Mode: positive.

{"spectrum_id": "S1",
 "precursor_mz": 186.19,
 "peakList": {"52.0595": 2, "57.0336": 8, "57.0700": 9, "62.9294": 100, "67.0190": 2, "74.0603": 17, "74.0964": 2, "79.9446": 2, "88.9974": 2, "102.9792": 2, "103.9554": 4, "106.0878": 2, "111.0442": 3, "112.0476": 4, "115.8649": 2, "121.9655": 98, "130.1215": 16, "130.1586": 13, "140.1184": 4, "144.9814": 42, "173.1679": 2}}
Unassigned. tR 3.8 min.

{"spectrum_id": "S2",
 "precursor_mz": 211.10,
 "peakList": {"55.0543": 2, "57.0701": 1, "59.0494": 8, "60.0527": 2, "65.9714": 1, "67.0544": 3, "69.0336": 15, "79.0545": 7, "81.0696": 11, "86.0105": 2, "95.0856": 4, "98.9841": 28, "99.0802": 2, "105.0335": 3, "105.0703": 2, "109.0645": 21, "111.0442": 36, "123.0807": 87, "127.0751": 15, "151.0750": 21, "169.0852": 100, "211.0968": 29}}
Fragments with one fitting formula: 81.0696 C6H9+, 79.0545 C6H7+, 59.0494 C3H7O+. tR 3.8 min.

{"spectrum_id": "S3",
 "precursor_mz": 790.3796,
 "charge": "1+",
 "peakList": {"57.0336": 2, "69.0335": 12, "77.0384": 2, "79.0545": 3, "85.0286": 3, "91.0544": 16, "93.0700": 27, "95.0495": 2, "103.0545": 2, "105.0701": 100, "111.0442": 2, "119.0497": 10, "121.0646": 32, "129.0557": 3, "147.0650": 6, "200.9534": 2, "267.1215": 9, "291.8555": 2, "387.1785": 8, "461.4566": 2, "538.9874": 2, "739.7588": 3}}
Fragments with one fitting formula: 121.0646 C8H9O+, 105.0701 C8H9+, 93.0700 C7H9+, 91.0544 C7H7+, 69.0335 C4H5O+. Possible markers: 91.0544 (benzyl or tropylium). tR 3.8 min.

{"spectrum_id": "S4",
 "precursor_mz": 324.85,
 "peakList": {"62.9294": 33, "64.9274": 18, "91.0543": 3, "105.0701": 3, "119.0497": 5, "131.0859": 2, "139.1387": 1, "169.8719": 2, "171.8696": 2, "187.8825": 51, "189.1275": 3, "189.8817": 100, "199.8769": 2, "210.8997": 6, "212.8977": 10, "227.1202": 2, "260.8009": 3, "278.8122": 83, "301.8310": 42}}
Reads as inorganic or metal-containing ion. tR 3.7 min.

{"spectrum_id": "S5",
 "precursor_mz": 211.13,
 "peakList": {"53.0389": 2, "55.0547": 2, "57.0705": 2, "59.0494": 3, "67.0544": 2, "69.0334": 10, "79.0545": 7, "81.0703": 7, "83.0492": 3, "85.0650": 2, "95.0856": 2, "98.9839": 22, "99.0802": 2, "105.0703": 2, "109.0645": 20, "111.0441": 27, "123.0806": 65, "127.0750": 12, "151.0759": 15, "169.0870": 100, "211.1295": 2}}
Unassigned. tR 3.8 min.

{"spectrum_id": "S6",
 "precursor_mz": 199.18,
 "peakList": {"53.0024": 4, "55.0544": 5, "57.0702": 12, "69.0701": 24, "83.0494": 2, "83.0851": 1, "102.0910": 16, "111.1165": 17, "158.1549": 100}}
Fragments with one fitting formula: 111.1165 C8H15+, 102.0910 C5H12NO+, 69.0701 C5H9+, 57.0702 C4H9+, 55.0544 C4H7+. tR 3.8 min.

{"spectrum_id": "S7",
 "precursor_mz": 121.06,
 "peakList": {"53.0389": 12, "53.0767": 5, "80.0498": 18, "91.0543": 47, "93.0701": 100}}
Fragments with one fitting formula: 53.0389 C4H5+. tR 3.8 min.

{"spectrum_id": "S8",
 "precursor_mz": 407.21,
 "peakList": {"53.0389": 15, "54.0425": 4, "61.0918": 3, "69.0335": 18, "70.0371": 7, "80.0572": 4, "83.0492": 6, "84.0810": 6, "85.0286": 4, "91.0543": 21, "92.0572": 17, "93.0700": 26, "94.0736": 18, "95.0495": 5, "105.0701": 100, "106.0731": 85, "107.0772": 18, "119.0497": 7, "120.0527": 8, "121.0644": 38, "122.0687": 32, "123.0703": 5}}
Fragments with one fitting formula: 121.0644 C8H9O+, 105.0701 C8H9+, 93.0700 C7H9+, 91.0543 C7H7+, 84.0810 C5H10N+, 83.0492 C5H7O+, 69.0335 C4H5O+, 53.0389 C4H5+. Possible markers: 91.0543 (benzyl or tropylium). tR 3.8 min.

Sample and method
Source: Homo sapiens
MS platform: Q Exactive
Sample metadata: method: pHILIC, Q Exactive, positive mode MS/MS; clinical group: resistant hypertension patients; extract: chloroform/methanol/water (1:3:1); material: urine; smoking: ExSmoker
Dataset: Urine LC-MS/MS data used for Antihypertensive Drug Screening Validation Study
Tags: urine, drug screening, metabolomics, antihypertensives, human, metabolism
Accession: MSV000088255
